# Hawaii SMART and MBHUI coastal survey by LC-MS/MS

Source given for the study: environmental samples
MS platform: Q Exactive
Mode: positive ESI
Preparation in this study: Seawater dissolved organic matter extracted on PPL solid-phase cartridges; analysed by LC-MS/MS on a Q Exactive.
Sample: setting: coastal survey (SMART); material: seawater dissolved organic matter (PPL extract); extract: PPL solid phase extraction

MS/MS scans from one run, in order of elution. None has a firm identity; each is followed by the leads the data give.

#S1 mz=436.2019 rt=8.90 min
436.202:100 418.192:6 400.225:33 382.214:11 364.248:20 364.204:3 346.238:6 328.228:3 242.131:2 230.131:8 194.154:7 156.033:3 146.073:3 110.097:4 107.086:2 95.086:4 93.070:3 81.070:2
Mass differences fit H2O to 418.192, HCl to 400.225. By mass alone: 110.097 C7H12N+, 107.086 C8H11+, 95.086 C7H11+, 93.070 C7H9+, 81.070 C6H9+.

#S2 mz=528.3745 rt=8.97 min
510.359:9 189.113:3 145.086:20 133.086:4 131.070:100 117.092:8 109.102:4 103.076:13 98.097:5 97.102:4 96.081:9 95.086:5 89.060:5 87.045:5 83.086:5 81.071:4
Ion C25H54NO10+, likely [M+NH4]+ of C25H50O10; structure open.
Assigned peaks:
- 145.086 C7H13O3+
- 131.070 C6H11O3+
- 117.092 C6H13O2+
- 103.076 C5H11O2+
- 95.086 C7H11+
- 89.060 C4H9O2+
- 87.045 C4H7O2+
- 83.086 C6H11+
- 81.071 C6H9+

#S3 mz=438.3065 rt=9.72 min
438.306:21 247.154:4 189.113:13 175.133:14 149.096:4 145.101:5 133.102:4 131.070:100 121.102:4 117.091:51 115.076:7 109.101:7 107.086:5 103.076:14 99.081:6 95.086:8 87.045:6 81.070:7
Formula candidates: C21H44NO8+ (100% of fragment height). Top candidate: [M+NH4]+ of C21H40O8. If C21H44NO8+: assigned ions: 247.154 C12H23O5+, 189.113 C9H17O4+, 175.133 C9H19O3+, 149.096 C10H13O+, 145.101 C11H13+, 133.102 C10H13+, 131.070 C6H11O3+, 121.102 C9H13+, 117.091 C6H13O2+, 115.076 C6H11O2+, 109.101 C8H13+, 107.086 C8H11+, 103.076 C5H11O2+, 99.081 C6H11O+, 95.086 C7H11+, 87.045 C4H7O2+, 81.070 C6H9+.

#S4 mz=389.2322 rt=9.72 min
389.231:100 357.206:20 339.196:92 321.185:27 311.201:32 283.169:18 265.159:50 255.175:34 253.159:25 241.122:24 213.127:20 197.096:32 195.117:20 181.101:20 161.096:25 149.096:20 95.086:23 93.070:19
Best ion formula, uncertain: C23H33O5+.
Assigned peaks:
- 389.231 precursor
- 357.206 C22H29O4+ loss of CH4O
- 339.196 C22H27O3+ loss of CH6O2
- 321.185 C22H25O2+ loss of CH8O3
- 311.201 C21H27O2+ loss of C2H6O3
- 255.175 C18H23O+ loss of C5H10O4
- 253.159 C18H21O+ loss of C5H12O4
- 241.122 C16H17O2+ loss of C7H16O3
- 213.127 C15H17O+ loss of C8H16O4
- 197.096 C14H13O+ loss of C9H20O4
- 195.117 C15H15+ loss of C8H18O5
- 181.101 C14H13+
- 161.096 C11H13O+
- 149.096 C10H13O+
- 95.086 C7H11+
- 93.070 C7H9+

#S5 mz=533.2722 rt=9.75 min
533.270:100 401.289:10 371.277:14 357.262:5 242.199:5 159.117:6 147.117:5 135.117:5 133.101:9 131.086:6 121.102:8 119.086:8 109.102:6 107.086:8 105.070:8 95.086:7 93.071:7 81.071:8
Best ion formula, uncertain: C27H42NaO9+.
Assigned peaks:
- 533.270 precursor
- 159.117 C12H15+
- 147.117 C11H15+
- 135.117 C10H15+
- 133.101 C10H13+
- 131.086 C10H11+
- 121.102 C9H13+
- 119.086 C9H11+
- 109.102 C8H13+
- 107.086 C8H11+
- 105.070 C8H9+
- 95.086 C7H11+
- 93.071 C7H9+
- 81.071 C6H9+

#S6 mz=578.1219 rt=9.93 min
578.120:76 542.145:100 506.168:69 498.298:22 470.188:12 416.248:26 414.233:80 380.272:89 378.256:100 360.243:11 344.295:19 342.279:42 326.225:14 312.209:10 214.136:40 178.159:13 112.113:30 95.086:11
By mass alone: 112.113 C7H14N+, 95.086 C7H11+.

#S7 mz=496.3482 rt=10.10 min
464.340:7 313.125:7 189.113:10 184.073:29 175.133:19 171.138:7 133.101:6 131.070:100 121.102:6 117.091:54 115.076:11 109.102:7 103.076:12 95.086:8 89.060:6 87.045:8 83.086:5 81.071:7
Ion C24H50NO9+, likely [M+NH4]+ of C24H46O9; structure open.
Assigned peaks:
- 189.113 C9H17O4+
- 184.073 C9H12O4+•
- 175.133 C9H19O3+
- 171.138 C10H19O2+
- 133.101 C10H13+
- 131.070 C6H11O3+
- 121.102 C9H13+
- 117.091 C6H13O2+
- 115.076 C6H11O2+
- 109.102 C8H13+
- 103.076 C5H11O2+
- 95.086 C7H11+
- 89.060 C4H9O2+
- 87.045 C4H7O2+
- 83.086 C6H11+
- 81.071 C6H9+
Structure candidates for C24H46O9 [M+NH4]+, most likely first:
- C=CCOC(C)COC(C)COC(C)COC(C)COC(C)COC(C)COC(C)C(=O)O (in silico) (0.12)
- none of these (0.88)

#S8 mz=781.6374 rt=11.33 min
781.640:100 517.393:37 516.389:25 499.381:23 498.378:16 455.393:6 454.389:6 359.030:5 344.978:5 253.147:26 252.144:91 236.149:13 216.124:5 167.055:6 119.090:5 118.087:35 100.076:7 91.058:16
By mass alone: 118.087 C5H12NO2+, 100.076 C5H10NO+.

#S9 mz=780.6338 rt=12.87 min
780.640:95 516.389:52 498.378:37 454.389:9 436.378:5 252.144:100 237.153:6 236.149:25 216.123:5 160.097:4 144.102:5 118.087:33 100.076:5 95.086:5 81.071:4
Best ion formula, uncertain: C46H86NO8+.
Assigned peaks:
- 780.640 precursor
- 516.389 C28H54NO7+
- 498.378 C28H52NO6+
- 454.389 C27H52NO4+
- 436.378 C27H50NO3+
- 252.144 C10H22NO6+
- 236.149 C10H22NO5+
- 216.123 C10H18NO4+
- 160.097 C7H14NO3+
- 144.102 C7H14NO2+
- 118.087 C5H12NO2+
- 100.076 C5H10NO+
- 95.086 C7H11+
- 81.071 C6H9+

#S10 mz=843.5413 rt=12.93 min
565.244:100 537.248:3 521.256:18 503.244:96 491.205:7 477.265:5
Best ion formula, uncertain: C53H71N4O5+.
Assigned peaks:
- 565.244 C33H33N4O5+
- 521.256 C32H33N4O3+
- 503.244 C32H31N4O2+
